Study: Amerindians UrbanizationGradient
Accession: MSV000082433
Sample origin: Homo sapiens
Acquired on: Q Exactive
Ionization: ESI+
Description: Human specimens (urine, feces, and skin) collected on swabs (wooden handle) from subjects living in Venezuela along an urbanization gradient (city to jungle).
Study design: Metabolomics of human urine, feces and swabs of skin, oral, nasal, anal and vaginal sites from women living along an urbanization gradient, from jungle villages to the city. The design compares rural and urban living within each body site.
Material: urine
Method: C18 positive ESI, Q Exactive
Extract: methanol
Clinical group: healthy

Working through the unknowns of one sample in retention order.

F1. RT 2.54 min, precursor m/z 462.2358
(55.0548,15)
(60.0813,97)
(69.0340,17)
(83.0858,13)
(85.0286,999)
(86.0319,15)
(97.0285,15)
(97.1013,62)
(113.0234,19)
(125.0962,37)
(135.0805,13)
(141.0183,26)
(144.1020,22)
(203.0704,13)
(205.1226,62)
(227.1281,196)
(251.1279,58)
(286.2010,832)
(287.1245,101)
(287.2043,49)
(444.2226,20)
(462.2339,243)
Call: Ion C21H36NO10+, likely [M+H]+ of C21H35NO10; structure open.
Annotated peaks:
  462.2339 = C21H36NO10+ precursor
  286.2010 = C15H28NO4+
  251.1279 = C14H19O4+
  227.1281 = C12H19O4+
  205.1226 = C13H17O2+
  97.1013 = C7H13+
  85.0286 = C4H5O2+
  60.0813 = C3H10N+

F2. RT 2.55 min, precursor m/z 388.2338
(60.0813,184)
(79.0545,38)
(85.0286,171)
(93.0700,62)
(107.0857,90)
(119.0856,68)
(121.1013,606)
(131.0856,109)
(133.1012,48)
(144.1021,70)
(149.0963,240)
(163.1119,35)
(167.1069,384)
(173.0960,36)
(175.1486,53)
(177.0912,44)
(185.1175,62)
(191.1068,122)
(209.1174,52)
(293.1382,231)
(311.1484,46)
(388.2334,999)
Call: Tentatively the lipid CAR 12:2;O3 (C19H33NO7, [M+H]+).
Annotated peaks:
  388.2334 = C19H34NO7+ precursor
  311.1484 = C16H23O6+
  293.1382 = C16H21O5+
  209.1174 = C12H17O3+
  191.1068 = C12H15O2+
  185.1175 = C10H17O3+
  177.0912 = C11H13O2+
  175.1486 = C13H19+
  173.0960 = C12H13O+
  167.1069 = C10H15O2+
  163.1119 = C11H15O+
  149.0963 = C10H13O+
  144.1021 = C7H14NO2+
  133.1012 = C10H13+
  131.0856 = C10H11+
  121.1013 = C9H13+
  119.0856 = C9H11+
  107.0857 = C8H11+
  93.0700 = C7H9+
  85.0286 = C4H5O2+
  79.0545 = C6H7+
  60.0813 = C3H10N+

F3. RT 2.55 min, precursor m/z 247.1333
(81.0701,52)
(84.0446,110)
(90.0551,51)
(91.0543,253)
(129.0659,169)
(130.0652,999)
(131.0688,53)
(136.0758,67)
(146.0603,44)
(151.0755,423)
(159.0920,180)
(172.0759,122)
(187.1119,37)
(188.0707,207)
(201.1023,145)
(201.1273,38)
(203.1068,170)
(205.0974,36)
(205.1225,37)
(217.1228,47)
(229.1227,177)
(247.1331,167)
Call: Tentative composition C15H19O3+. Much of the strong signal is not assigned to this ion.

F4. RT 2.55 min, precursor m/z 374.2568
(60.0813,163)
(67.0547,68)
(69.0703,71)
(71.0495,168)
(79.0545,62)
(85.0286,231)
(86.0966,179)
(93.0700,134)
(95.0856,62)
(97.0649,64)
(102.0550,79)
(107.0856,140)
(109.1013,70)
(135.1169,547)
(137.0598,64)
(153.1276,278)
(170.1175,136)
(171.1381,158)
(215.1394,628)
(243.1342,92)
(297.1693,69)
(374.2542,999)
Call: Low-mass fragments fit 153.1276 C10H17O+, 135.1169 C10H15+, 109.1013 C8H13+, 107.0856 C8H11+, 102.0550 C4H8NO2+, 97.0649 C6H9O+, 95.0856 C7H11+, 93.0700 C7H9+, 86.0966 C5H12N+, 85.0286 C4H5O2+, 79.0545 C6H7+, 71.0495 C4H7O+, 69.0703 C5H9+, 67.0547 C5H7+, 60.0813 C3H10N+. Commonly read as 86.0966 (leucine or isoleucine immonium), 85.0286 (the acylcarnitine marker), though other structures fit. Tentative formulas, best first: C18H37N3O3P+ (score 0.09, explains 93%).

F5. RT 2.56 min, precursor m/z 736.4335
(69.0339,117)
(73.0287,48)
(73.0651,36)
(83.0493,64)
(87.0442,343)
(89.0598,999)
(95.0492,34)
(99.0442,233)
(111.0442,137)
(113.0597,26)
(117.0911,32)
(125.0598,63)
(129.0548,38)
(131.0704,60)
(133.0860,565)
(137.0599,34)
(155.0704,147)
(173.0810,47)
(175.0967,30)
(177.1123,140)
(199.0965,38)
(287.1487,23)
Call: Ion C32H66NO17+, likely [M+NH4]+ of C32H62O17; structure open.
Chance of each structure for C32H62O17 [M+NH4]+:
  OCCOCCOCCOCCOCCOCCOCCOC1COC2C(OCCOCCOCCOCCOCCOCCO)COC12 (in silico): 12%
  other: 88%
Annotated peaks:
  177.1123 = C8H17O4+
  173.0810 = C8H13O4+
  155.0704 = C8H11O3+
  133.0860 = C6H13O3+
  131.0704 = C6H11O3+
  125.0598 = C7H9O2+
  111.0442 = C6H7O2+
  99.0442 = C5H7O2+
  89.0598 = C4H9O2+
  87.0442 = C4H7O2+
  83.0493 = C5H7O+
  73.0287 = C3H5O2+
  69.0339 = C4H5O+

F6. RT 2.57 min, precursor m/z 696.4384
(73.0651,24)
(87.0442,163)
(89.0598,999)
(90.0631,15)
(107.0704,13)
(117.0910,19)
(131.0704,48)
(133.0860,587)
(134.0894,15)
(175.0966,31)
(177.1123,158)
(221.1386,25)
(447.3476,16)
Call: Likely HO-PEG15-OH, OCCOCCOCCOCCOCCOCCOCCOCCOCCOCCOCCOCCOCCOCCOCCO (C30H62O16, [M+NH4]+).
Chance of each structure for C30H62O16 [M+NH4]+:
  HO-PEG15-OH, OCCOCCOCCOCCOCCOCCOCCOCCOCCOCCOCCOCCOCCOCCOCCO: 89%
  other: 11%
Annotated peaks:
  177.1123 = C8H17O4+
  133.0860 = C6H13O3+
  131.0704 = C6H11O3+
  89.0598 = C4H9O2+
  87.0442 = C4H7O2+

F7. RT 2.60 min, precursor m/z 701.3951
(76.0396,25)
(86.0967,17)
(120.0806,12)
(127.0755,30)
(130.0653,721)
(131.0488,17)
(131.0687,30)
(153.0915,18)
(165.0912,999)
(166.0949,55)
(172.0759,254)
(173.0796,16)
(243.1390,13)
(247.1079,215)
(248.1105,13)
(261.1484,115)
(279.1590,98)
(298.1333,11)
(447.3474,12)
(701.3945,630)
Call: The ion is C30H62NaO16+. This ion alone may not settle the call.

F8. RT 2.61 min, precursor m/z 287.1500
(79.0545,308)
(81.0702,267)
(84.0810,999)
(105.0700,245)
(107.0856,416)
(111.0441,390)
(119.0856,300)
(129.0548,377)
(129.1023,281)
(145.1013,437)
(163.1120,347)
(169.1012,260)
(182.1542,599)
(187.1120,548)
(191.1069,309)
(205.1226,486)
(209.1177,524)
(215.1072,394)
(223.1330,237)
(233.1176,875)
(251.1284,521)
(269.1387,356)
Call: Losses from the precursor: H2O to 269.1387, 2 H2O to 251.1284, 3 H2O to 233.1176, C6H12O6 to 107.0856. Low-mass fragments fit 169.1012 C13H13+, 163.1120 C11H15O+, 129.0548 C6H9O3+, 119.0856 C9H11+, 111.0441 C6H7O2+, 107.0856 C8H11+, 105.0700 C8H9+, 84.0810 C5H10N+, 81.0702 C6H9+, 79.0545 C6H7+. Commonly read as 84.0810 (lysine or pipecolate immonium), though other structures fit.

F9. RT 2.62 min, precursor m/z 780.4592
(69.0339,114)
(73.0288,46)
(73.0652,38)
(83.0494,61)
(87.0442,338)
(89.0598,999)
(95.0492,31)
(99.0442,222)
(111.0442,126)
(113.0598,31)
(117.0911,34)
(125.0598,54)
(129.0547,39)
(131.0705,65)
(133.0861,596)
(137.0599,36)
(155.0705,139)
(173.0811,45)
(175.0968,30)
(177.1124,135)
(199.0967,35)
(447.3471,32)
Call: Low-mass fragments fit 155.0705 C8H11O3+, 133.0861 C6H13O3+, 131.0705 C6H11O3+, 125.0598 C7H9O2+, 111.0442 C6H7O2+, 99.0442 C5H7O2+, 89.0598 C4H9O2+, 87.0442 C4H7O2+, 83.0494 C5H7O+, 69.0339 C4H5O+. Commonly read as 133.0861 (polyethylene glycol unit), 89.0598 (polyethylene glycol unit), though other structures fit.

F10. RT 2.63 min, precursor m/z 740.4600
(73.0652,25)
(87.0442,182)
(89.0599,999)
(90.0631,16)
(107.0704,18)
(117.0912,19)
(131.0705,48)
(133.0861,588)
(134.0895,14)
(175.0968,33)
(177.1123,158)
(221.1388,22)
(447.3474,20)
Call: Likely HO-PEG16-OH, OCCOCCOCCOCCOCCOCCOCCOCCOCCOCCOCCOCCOCCOCCOCCOCCO (C32H66O17, [M+NH4]+).
Chance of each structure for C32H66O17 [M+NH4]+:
  HO-PEG16-OH, OCCOCCOCCOCCOCCOCCOCCOCCOCCOCCOCCOCCOCCOCCOCCOCCO: 84%
  other: 16%
Annotated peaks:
  177.1123 = C8H17O4+
  133.0861 = C6H13O3+
  131.0705 = C6H11O3+
  89.0599 = C4H9O2+
  87.0442 = C4H7O2+

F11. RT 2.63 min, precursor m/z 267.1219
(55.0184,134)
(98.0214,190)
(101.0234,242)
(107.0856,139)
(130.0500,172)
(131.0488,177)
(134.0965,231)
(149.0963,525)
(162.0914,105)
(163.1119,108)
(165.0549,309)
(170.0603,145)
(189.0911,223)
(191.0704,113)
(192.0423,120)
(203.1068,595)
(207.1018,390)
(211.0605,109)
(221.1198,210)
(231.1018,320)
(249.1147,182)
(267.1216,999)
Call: Tentative composition C12H20NaO5+. This ion alone may not settle the call.
Annotated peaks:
  267.1216 = C12H20NaO5+ precursor
  207.1018 = C12H15O3+
  189.0911 = C12H13O2+
  165.0549 = C9H9O3+
  163.1119 = C11H15O+
  149.0963 = C10H13O+
  131.0488 = C9H7O+
  107.0856 = C8H11+
  101.0234 = C4H5O3+
  55.0184 = C3H3O+

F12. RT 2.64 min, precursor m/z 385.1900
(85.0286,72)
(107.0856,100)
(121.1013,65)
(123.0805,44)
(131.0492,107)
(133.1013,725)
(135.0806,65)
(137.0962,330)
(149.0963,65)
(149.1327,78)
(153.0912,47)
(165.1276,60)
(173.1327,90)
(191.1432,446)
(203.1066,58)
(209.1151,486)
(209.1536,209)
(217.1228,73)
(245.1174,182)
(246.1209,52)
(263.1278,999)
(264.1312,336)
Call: Low-mass fragments fit 173.1327 C13H17+, 165.1276 C11H17O+, 149.1327 C11H17+, 149.0963 C10H13O+, 137.0962 C9H13O+, 135.0806 C9H11O+, 133.1013 C10H13+, 121.1013 C9H13+, 107.0856 C8H11+, 85.0286 C4H5O2+.

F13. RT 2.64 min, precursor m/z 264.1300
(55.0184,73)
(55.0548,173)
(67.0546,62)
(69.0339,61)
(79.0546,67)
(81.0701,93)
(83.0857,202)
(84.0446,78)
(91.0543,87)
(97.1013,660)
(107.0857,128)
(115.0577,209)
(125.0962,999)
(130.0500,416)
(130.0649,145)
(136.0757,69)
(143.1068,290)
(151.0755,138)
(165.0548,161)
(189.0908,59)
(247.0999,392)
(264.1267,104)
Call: Low-mass fragments fit 143.1068 C8H15O2+, 125.0962 C8H13O+, 107.0857 C8H11+, 91.0543 C7H7+, 55.0548 C4H7+, 55.0184 C3H3O+.

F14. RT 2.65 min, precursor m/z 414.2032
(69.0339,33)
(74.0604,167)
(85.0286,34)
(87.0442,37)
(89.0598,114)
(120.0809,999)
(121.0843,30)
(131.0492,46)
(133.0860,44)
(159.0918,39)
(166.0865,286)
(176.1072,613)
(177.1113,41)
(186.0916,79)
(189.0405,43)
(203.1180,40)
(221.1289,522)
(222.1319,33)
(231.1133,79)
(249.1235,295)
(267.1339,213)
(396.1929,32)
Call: [M+H]+ of C22H27N3O5; probably Phe-Thr-Phe, CC(O)C(NC(=O)C(N)Cc1ccccc1)C(=O)NC(Cc1ccccc1)C(=O)O or a near isomer. Likely class: Polypeptides.
Chance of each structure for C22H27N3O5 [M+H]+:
  Phe-Thr-Phe, CC(O)C(NC(=O)C(N)Cc1ccccc1)C(=O)NC(Cc1ccccc1)C(=O)O: 74%
  other: 26%
Annotated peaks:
  267.1339 = C13H19N2O4+
  249.1235 = C13H17N2O3+
  231.1133 = C13H15N2O2+
  221.1289 = C12H17N2O2+
  203.1180 = C12H15N2O+
  186.0916 = C12H12NO+
  176.1072 = C11H14NO+
  166.0865 = C9H12NO2+
  131.0492 = C9H7O+
  120.0809 = C8H10N+
  74.0604 = C3H8NO+

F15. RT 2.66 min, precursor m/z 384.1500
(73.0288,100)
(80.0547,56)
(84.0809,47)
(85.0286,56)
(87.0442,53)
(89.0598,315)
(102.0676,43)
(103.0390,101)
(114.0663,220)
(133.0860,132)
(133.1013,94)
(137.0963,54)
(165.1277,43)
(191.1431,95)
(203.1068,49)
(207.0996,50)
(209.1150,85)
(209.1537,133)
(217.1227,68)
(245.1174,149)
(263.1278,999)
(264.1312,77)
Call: Low-mass fragments fit 137.0963 C9H13O+, 133.1013 C10H13+, 133.0860 C6H13O3+, 114.0663 C4H8N3O+, 103.0390 C4H7O3+, 89.0598 C4H9O2+, 87.0442 C4H7O2+, 85.0286 C4H5O2+, 73.0288 C3H5O2+. Commonly read as 89.0598 (polyethylene glycol unit), though other structures fit.

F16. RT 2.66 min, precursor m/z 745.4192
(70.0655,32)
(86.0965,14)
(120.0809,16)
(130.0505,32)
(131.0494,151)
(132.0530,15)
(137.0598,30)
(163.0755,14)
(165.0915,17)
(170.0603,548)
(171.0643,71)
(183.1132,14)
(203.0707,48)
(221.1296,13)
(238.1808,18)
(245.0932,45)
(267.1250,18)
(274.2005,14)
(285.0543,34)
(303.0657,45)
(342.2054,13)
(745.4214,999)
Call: Tentative composition C32H66NaO17+. This ion alone may not settle the call.

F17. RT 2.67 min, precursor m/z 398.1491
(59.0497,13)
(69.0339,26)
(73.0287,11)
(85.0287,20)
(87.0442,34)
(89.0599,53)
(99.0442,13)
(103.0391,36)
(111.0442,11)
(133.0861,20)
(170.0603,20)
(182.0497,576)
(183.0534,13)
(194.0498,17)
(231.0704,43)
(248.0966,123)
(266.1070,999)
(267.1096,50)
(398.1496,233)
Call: [M+H]+ of C16H23N5O5S; best candidate, uncertain: 2-Methylthioribosyl-trans-zeatin, CSc1nc(NCC=C(C)CO)c2ncn(C3OC(CO)C(O)C3O)c2n1.
Chance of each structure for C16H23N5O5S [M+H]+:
  2-Methylthioribosyl-trans-zeatin, CSc1nc(NCC=C(C)CO)c2ncn(C3OC(CO)C(O)C3O)c2n1: 70%
  other: 30%
Annotated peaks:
  398.1496 = C16H24N5O5S+ precursor
  266.1070 = C11H16N5OS+
  231.0704 = C11H11N4S+
  182.0497 = C6H8N5S+
  89.0599 = C4H9O2+

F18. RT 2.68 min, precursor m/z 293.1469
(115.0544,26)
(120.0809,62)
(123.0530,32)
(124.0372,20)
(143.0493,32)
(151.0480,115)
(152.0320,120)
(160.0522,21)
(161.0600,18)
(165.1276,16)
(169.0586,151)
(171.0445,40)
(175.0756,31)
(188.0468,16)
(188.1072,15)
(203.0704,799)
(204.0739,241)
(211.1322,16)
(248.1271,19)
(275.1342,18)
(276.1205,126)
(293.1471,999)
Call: Likely the lipid FA 8:1 amide of glutamine (C13H22N2O4, [M+Na]+).
Annotated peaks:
  293.1471 = C13H22N2NaO4+ precursor
  276.1205 = C13H19NNaO4+
  169.0586 = C5H10N2NaO3+
  152.0320 = C5H7NNaO3+
  151.0480 = C5H8N2NaO2+
  123.0530 = C4H8N2NaO+
  120.0809 = C8H10N+

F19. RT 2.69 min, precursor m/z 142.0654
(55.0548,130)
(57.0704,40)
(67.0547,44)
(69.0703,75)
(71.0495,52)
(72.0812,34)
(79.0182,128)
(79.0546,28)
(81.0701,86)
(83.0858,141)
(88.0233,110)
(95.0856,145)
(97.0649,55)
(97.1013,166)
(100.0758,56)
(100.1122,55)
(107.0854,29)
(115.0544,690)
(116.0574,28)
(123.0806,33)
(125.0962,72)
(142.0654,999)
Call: The ion is C10H8N+. Possibly formed in the source.

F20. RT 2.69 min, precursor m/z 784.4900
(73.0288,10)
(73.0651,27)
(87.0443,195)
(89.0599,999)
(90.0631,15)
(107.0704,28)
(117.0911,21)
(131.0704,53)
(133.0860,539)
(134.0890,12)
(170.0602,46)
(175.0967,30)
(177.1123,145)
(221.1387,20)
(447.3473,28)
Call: Likely HO-PEG17-OH, OCCOCCOCCOCCOCCOCCOCCOCCOCCOCCOCCOCCOCCOCCOCCOCCOCCO (C34H70O18, [M+NH4]+). Likely class: Organooxygen compounds.
Chance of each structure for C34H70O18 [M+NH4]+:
  HO-PEG17-OH, OCCOCCOCCOCCOCCOCCOCCOCCOCCOCCOCCOCCOCCOCCOCCOCCOCCO: 87%
  other: 13%
Annotated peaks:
  177.1123 = C8H17O4+
  170.0602 = C11H8NO+
  133.0860 = C6H13O3+
  131.0704 = C6H11O3+
  89.0599 = C4H9O2+
  87.0443 = C4H7O2+

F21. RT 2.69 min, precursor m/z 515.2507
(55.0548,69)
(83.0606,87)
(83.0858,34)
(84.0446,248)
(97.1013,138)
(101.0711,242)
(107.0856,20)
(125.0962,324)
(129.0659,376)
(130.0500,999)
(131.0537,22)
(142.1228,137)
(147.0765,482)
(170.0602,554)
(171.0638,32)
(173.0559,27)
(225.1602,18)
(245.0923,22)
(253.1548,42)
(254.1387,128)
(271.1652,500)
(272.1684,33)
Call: Tentative composition C26H35N4O7+.
Annotated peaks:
  271.1652 = C13H23N2O4+
  254.1387 = C13H20NO4+
  253.1548 = C13H21N2O3+
  170.0602 = C11H8NO+
  147.0765 = C5H11N2O3+
  142.1228 = C8H16NO+
  130.0500 = C5H8NO3+
  129.0659 = C5H9N2O2+
  125.0962 = C8H13O+
  101.0711 = C4H9N2O+
  97.1013 = C7H13+
  84.0446 = C4H6NO+
  83.0606 = C4H7N2+
  55.0548 = C4H7+

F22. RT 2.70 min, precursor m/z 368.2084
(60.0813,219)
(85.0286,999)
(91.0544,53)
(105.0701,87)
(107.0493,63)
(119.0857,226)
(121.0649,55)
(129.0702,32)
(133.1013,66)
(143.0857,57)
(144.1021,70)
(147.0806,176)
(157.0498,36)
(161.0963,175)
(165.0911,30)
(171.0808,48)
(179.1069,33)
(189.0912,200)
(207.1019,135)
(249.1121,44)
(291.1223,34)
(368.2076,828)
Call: Ion C19H30NO6+, likely [M+H]+ of C19H29NO6; structure open.
Annotated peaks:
  368.2076 = C19H30NO6+ precursor
  249.1121 = C14H17O4+
  207.1019 = C12H15O3+
  189.0912 = C12H13O2+
  171.0808 = C12H11O+
  161.0963 = C11H13O+
  147.0806 = C10H11O+
  144.1021 = C7H14NO2+
  143.0857 = C11H11+
  133.1013 = C10H13+
  121.0649 = C8H9O+
  119.0857 = C9H11+
  107.0493 = C7H7O+
  105.0701 = C8H9+
  91.0544 = C7H7+
  85.0286 = C4H5O2+
  60.0813 = C3H10N+
